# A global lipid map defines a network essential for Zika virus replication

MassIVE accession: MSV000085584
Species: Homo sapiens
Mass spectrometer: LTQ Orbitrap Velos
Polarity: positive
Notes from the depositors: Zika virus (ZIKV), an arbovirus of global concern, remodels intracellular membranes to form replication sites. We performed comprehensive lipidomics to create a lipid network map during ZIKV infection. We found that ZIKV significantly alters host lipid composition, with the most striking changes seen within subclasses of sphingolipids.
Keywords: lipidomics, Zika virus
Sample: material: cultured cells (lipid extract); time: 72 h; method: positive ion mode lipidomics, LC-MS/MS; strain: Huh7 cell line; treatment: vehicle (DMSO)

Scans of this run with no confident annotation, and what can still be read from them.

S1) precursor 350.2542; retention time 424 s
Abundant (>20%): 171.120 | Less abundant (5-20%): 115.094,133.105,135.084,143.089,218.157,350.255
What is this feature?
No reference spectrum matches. Tentative formulas, best first: C18H40NOS2+ (83% of fragment height).

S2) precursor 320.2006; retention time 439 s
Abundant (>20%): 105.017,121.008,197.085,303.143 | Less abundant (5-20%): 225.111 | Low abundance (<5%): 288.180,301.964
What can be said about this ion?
Ion formula C22H26NO+; adduct and structure open. This scan alone may not settle the call. Some main peaks are unassigned, so the spectrum may be mixed.

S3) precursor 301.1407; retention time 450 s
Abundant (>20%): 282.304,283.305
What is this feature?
Ion formula C16H22NaO4+; adduct and structure open. Another ion of the same compound would help confirm this. Some main peaks are unassigned, so the spectrum may be mixed.

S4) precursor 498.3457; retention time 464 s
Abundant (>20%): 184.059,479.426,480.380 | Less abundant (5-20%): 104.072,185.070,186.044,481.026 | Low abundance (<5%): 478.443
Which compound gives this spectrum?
Ion formula C24H51NO7P+; adduct and structure open. The selected precursor is its M+2 isotope peak.

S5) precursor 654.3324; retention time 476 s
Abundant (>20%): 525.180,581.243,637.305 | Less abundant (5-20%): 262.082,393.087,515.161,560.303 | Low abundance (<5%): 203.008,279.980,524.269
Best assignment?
Ion formula probably C33H54NO8P2+.
Assigned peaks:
  637.305 C33H51O8P2+ (NH3 lost)
  581.243 C29H43O8P2+ (C4H11N lost)
  525.180 C25H35O8P2+
  524.269 C27H44NO5P2+
  393.087 C15H23O8P2+
Possible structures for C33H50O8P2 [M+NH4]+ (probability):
  CC(C)(C)c1ccc(OP2(=O)OCC3(CO2)COP(=O)(Oc2ccc(C(C)(C)C)cc2C(C)(C)C)OC3)c(C(C)(C)C)c1, p=33%
  none of these, p=67%

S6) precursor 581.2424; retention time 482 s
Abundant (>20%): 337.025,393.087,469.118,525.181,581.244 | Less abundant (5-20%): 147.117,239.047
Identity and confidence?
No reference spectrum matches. Tentative formulas, best first: C29H43O8P2+ (100% of fragment height). Losses from the precursor: C4H8 to 525.181. By mass alone: 147.117 C11H15+.

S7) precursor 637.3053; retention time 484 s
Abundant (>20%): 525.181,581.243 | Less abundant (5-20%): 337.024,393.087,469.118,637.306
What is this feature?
Ion formula probably C33H51O8P2+. Another ion of the same compound would help confirm this.
Assigned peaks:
  637.306 C33H51O8P2+ (precursor)
  581.243 C29H43O8P2+ (C4H8 lost)
  525.181 C25H35O8P2+
  469.118 C21H27O8P2+
  393.087 C15H23O8P2+
  337.024 C11H15O8P2+

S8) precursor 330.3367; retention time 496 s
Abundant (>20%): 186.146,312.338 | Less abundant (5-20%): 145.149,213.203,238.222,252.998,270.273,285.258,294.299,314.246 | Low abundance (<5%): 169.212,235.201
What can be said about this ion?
Ion formula probably C20H44NO2+. Some main peaks are unassigned, so the spectrum may be mixed.

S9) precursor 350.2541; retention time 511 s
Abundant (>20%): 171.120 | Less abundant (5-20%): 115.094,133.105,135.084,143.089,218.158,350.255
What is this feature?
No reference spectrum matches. Tentative formulas, best first: C18H40NOS2+ (83% of fragment height).

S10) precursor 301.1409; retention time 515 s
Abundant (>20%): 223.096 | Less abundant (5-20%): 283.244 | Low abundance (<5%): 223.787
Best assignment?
Ion formula probably C16H22NaO4+.
Assigned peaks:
  223.096 C12H15O4+ (C4H7Na lost)

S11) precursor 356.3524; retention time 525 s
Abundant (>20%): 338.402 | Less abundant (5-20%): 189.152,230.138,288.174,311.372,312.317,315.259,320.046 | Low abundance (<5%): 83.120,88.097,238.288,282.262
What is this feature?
Ion formula probably C22H46NO2+.

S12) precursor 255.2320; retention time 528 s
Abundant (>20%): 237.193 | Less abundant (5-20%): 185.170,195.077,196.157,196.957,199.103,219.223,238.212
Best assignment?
Ion formula probably C16H31O2+. This scan alone may not settle the call. Some main peaks are unassigned, so the spectrum may be mixed.

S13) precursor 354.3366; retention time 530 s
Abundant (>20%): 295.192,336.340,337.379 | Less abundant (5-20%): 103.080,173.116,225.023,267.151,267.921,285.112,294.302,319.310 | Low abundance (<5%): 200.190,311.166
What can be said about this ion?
Ion formula probably C22H44NO2+.

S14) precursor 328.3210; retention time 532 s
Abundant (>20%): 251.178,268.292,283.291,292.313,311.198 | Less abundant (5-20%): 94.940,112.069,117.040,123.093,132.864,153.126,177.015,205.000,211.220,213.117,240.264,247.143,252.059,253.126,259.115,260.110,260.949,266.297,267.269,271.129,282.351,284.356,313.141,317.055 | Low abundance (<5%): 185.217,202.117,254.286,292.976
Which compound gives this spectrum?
Ion formula probably C20H42NO2+. Some main peaks are unassigned, so the spectrum may be mixed.

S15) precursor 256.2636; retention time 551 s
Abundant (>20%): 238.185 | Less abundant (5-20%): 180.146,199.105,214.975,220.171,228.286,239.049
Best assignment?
Ion formula probably C16H34NO+. This scan alone may not settle the call. Some main peaks are unassigned, so the spectrum may be mixed.

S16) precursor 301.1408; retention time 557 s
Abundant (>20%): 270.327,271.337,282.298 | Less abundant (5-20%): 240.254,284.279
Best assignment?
Ion formula C16H22NaO4+; adduct and structure open. This scan alone may not settle the call. Some main peaks are unassigned, so the spectrum may be mixed.
